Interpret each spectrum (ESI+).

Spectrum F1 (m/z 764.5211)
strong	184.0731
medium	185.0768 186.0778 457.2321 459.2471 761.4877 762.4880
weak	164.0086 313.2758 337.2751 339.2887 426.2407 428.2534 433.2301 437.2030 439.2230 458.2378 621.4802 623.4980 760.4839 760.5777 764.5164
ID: The ion is C41H76NNaO8P+. Class: Glycerophospholipids. This scan alone may not settle the call. Confidence 0.94. It comes off at 540 s.
Peak assignments: 164.0086 C2H8NNaO4P+; 337.2751 C21H37O3+; 426.2407 C22H37NO5P+; 457.2321 C21H39NaO7P+; 459.2471 C21H41NaO7P+; 764.5164 C41H76NNaO8P+ (precursor)

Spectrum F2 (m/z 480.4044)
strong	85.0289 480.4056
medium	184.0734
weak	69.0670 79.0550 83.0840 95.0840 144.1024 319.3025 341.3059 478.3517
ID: Low-mass fragments fit 144.1024 C7H14NO2+, 85.0289 C4H5O2+. No formula scored well. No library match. It comes off at 504 s.

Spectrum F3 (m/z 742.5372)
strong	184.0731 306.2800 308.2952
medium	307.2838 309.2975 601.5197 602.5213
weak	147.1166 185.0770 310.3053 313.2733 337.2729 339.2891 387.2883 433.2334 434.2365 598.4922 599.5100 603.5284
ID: Ion formula probably C41H77NO8P+. Class: Glycerophospholipids. Confidence 0.68. It comes off at 608 s.
Peak assignments: 306.2800 C20H36NO+; 308.2952 C20H38NO+; 313.2733 C19H37O3+; 337.2729 C21H37O3+; 339.2891 C21H39O3+; 601.5197 C39H69O4+

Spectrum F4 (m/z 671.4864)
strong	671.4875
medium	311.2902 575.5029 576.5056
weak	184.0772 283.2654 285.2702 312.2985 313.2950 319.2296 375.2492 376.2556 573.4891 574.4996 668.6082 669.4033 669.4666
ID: Ion formula probably C39H68NaO7+. The call may need more than this one scan. It comes off at 563 s.

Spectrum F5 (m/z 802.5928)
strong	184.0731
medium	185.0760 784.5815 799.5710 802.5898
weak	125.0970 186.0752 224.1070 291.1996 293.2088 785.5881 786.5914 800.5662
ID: Likely formula C44H84NO9P ([M+H]+, ion C44H85NO9P+). Class: Glycerophospholipids. Confidence 0.86. It comes off at 663 s.

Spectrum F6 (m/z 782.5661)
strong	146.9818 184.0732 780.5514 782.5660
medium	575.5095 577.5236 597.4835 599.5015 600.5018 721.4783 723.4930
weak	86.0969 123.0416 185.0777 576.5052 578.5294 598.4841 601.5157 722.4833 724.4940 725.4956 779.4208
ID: Ion formula probably C42H82NNaO8P+. Class: Glycerophospholipids. Confidence 0.86. It comes off at 668 s.
Peak assignments: 86.0969 C5H12N+; 146.9818 C2H5NaO4P+; 577.5236 C40H67NO+•; 723.4930 C39H73NaO8P+ (C3H9N lost); 782.5660 C42H82NNaO8P+ (precursor)

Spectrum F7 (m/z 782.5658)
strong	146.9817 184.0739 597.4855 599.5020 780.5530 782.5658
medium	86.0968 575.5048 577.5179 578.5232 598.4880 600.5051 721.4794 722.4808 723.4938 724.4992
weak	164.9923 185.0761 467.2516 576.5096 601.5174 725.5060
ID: Ion formula probably C42H82NNaO8P+. Class: Glycerophospholipids. Confidence 0.86. It comes off at 787 s.
Peak assignments: 86.0968 C5H12N+; 146.9817 C2H5NaO4P+; 164.9923 C2H7NaO5P+; 467.2516 C23H41NaO6P+; 575.5048 C37H67O4+; 723.4938 C39H73NaO8P+ (C3H9N lost); 782.5658 C42H82NNaO8P+ (precursor)

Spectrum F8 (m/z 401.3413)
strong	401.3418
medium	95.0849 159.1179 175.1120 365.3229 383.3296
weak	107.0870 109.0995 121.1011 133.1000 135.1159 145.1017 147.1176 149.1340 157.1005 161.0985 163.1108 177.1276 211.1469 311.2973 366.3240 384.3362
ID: The ion is C27H45O2+. This scan alone may not settle the call. Confidence 0.98. It comes off at 567 s.
Peak assignments: 95.0849 C7H11+; 121.1011 C9H13+; 135.1159 C10H15+; 145.1017 C11H13+; 147.1176 C11H15+; 157.1005 C12H13+; 163.1108 C11H15O+; 175.1120 C12H15O+; 177.1276 C12H17O+; 383.3296 C27H43O+ (H2O lost); 401.3418 C27H45O2+ (precursor)
Candidates for C27H44O2 [M+H]+, with the chance of each: alfacalcidol, C=C1C(=CC=C2CCCC3(C)C2CCC3C(C)CCCC(C)C)CC(O)CC1O: 24%; 7-Dehydrocholesterol 5,6-oxide, CC(C)CCCC(C)C1CCC2C3=CC4OC45CC(O)CCC5(C)C3CCC21C: 11%; 7-Oxocholesterol, CC(C)CCCC(C)C1CCC2C3C(=O)C=C4CC(O)CCC4(C)C3CCC12C: 9%; Calcidiol, C=C1CCC(O)CC1=CC=C1CCCC2(C)C1CCC2C(C)CCCC(C)(C)O: 3%; none of these: 53%

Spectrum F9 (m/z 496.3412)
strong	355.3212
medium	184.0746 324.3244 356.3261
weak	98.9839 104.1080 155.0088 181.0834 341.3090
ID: The ion is C24H51NO7P+. This scan alone may not settle the call. Confidence 0.95. It comes off at 474 s.
Peak assignments: 98.9839 H4O4P+; 104.1080 C5H14NO+; 355.3212 C22H43O3+

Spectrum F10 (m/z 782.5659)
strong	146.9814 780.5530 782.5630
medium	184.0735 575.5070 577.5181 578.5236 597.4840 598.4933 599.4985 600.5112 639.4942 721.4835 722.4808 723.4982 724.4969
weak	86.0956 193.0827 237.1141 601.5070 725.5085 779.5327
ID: Likely the lipid PC 34:1 (C42H82NO8P, [M+Na]+). Confidence 0.85. It comes off at 699 s.
Peak assignments: 86.0956 C5H12N+; 146.9814 C2H5NaO4P+; 193.0827 C9H14NaO3+; 575.5070 C40H65NO+•; 598.4933 C33H70NNaO4P+; 725.5085 C39H75NaO8P+ (C3H7N lost); 782.5630 C42H82NNaO8P+ (precursor)

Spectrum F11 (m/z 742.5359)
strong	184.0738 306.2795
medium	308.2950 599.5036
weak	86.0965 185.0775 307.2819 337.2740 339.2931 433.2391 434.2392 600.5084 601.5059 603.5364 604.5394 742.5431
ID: Ion formula probably C41H77NO8P+. This scan alone may not settle the call. Confidence 0.64. It comes off at 497 s.
Peak assignments: 306.2795 C20H36NO+; 308.2950 C20H38NO+; 599.5036 C39H67O4+; 603.5364 C39H71O4+; 742.5431 C41H77NO8P+ (precursor)

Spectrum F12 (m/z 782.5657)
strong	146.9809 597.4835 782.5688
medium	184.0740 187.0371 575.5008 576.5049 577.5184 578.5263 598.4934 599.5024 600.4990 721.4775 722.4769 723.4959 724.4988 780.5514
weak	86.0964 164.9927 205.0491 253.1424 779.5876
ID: Likely the lipid PC 34:1 (C42H82NO8P, [M+Na]+). Confidence 0.85. It comes off at 734 s.
Peak assignments: 86.0964 C5H12N+; 146.9809 C2H5NaO4P+; 164.9927 C2H7NaO5P+; 205.0491 C11H9O4+; 575.5008 C35H68NaO4+; 598.4934 C33H70NNaO4P+; 723.4959 C39H73NaO8P+ (C3H9N lost); 782.5688 C42H82NNaO8P+ (precursor)

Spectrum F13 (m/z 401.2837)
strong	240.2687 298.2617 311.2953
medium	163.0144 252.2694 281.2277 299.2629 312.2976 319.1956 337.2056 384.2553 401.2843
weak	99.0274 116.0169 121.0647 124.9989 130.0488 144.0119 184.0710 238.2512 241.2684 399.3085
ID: Formula candidates: C21H41N2O3S+ (score 0.58, explains 58%). Top candidate: [M+H]+ of C21H40N2O3S. Assuming C21H41N2O3S+: fragment formulas: 384.2553 C21H38NO3S+, 311.2953 C20H39O2+, 252.2694 C17H34N+, 240.2687 C16H34N+, 144.0119 C5H6NO2S+, 121.0647 C8H9O+, 116.0169 C4H6NOS+. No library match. It comes off at 504 s.

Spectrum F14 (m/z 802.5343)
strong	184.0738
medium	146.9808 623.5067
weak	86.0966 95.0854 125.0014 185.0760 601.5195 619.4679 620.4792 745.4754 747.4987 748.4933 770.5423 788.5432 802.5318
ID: Likely the lipid PC 38:8 (C46H76NO8P, [M+H]+). Confidence 0.89. It comes off at 500 s.
Peak assignments: 86.0966 C5H12N+; 619.4679 C34H68O7P+; 623.5067 C44H65NO+•; 802.5318 C46H77NO8P+ (precursor)

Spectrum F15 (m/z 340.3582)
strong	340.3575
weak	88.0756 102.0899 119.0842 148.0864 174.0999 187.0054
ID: Ion formula probably C22H46NO+. It comes off at 619 s.

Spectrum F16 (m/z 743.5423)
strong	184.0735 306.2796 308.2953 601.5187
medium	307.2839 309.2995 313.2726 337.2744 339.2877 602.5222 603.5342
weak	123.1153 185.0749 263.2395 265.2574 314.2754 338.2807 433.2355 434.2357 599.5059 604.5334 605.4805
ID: The ion is C41H77NO8P+. Class: Glycerophospholipids. The selected precursor is its M+1 isotope peak. Confidence 0.96. It comes off at 548 s.

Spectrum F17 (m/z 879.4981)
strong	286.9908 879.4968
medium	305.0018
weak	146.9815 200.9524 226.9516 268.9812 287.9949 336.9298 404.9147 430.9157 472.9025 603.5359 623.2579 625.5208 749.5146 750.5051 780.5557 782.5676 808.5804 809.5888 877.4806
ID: The ion is C45H77NaO13P+. This scan alone may not settle the call. It comes off at 790 s.

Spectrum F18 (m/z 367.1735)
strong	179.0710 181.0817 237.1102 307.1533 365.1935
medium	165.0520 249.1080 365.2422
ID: Ion formula probably C17H28NaO7+. This scan alone may not settle the call. It comes off at 633 s.

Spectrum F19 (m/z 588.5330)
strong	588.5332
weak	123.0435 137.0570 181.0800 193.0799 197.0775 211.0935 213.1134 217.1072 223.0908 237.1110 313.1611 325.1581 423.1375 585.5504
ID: Ion formula probably C38H70NO3+. This scan alone may not settle the call. It comes off at 724 s.

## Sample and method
Source given for the study: food metagenome
Instrument: maXis
Preparation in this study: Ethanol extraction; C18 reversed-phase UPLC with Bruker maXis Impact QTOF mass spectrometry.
Material: food
Method: C18 RP-UPLC, Bruker maXis Impact QTOF
Extract: ethanol
Study: ONR - Human Diet - QTOF
